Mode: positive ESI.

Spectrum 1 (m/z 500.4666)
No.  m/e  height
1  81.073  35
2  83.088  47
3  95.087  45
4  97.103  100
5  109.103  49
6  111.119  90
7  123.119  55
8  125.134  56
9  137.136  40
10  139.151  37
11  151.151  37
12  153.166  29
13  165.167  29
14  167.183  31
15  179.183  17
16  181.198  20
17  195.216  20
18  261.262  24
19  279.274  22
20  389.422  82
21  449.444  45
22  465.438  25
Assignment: Likely formula C30H58O4 ([M+NH4]+, ion C30H62NO4+). Much of the strong signal is not assigned to this ion. RT = 17.7 min

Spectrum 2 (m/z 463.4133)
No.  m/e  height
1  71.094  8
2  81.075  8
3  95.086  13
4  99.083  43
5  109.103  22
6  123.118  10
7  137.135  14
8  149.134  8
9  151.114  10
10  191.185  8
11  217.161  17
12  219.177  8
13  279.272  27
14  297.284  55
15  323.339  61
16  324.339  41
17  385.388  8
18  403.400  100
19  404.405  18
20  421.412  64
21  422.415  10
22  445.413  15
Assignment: Small ions: 109.103 C8H13+. No confident formula. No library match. RT = 17.7 min

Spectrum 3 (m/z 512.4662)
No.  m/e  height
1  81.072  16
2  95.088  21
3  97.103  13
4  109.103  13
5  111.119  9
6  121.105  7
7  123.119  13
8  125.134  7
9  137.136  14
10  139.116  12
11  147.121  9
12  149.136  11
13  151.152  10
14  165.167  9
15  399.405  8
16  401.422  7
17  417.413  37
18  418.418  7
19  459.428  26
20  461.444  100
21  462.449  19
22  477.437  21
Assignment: Best ion formula, uncertain: C31H62NO4+. RT = 17.6 min

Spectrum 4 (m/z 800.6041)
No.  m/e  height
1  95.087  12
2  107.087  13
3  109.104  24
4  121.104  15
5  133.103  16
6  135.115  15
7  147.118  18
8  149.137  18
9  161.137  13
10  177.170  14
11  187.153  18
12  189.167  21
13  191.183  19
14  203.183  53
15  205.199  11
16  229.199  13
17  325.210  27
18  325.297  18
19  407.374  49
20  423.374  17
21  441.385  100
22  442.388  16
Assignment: Small ions: 107.087 C8H11+, 95.087 C7H11+. No confident formula. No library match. RT = 17.6 min

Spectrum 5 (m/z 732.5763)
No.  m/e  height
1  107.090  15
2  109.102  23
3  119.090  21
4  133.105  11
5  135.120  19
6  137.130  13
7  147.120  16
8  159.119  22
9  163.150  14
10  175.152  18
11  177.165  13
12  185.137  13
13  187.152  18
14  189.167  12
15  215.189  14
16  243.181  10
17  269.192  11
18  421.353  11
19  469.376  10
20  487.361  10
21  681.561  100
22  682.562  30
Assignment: Small ions: 109.102 C8H13+. No confident formula. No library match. RT = 17.6 min

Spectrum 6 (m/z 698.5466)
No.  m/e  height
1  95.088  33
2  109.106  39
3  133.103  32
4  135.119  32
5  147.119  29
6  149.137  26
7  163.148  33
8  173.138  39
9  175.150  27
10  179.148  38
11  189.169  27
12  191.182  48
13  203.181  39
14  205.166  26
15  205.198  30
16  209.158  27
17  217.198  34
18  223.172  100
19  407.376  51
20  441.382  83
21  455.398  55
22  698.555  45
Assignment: No confident formula. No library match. RT = 17.6 min

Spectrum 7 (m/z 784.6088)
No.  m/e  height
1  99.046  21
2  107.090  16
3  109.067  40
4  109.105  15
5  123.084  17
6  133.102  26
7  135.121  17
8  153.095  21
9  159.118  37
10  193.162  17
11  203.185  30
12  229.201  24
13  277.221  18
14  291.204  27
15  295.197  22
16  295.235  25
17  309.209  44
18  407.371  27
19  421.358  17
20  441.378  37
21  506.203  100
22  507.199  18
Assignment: No confident formula. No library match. RT = 17.7 min

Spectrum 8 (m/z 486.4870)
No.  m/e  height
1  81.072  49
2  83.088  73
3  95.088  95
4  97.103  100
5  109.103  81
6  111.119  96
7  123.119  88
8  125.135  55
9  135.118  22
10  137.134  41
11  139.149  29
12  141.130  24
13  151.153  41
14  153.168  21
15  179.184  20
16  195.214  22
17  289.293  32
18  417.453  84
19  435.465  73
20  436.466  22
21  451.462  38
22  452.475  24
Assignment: Likely formula C30H60O3 ([M+NH4]+, ion C30H64NO3+). Much of the strong signal is not assigned to this ion. RT = 17.5 min

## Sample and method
Source given for the study: eudicotyledons
MS platform: Maxis II q-TOF
Preparation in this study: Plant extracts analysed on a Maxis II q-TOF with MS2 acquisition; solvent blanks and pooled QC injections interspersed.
Title: Various plant parts
Accession: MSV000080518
